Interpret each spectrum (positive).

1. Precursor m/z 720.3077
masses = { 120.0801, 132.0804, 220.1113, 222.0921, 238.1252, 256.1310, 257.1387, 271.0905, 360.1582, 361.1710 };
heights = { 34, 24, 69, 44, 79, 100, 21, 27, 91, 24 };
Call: Small ions: 132.0804 C9H10N+, 120.0801 C8H10N+. No confident formula. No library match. It comes off at 8.3 min.

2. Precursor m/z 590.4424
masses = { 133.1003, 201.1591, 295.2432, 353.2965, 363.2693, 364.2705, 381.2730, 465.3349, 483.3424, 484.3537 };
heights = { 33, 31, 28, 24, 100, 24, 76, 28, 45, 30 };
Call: No confident formula. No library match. It comes off at 8.7 min.

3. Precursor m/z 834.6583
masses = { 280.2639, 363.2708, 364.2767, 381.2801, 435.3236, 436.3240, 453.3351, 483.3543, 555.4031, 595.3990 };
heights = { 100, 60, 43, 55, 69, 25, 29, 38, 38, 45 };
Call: No confident formula. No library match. It comes off at 8.8 min.

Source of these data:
Species: Citrus sinensis
MS platform: maXis 4G
Preparation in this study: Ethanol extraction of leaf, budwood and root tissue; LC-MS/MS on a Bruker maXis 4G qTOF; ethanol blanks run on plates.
Sample: material: Roots; extract: ethanol; strain: Ruby Red scion; genotype: rootstock 897 (Cleo x Flying Dragon Trifoliate); disease rating: 1; setting: orchard grove
Title: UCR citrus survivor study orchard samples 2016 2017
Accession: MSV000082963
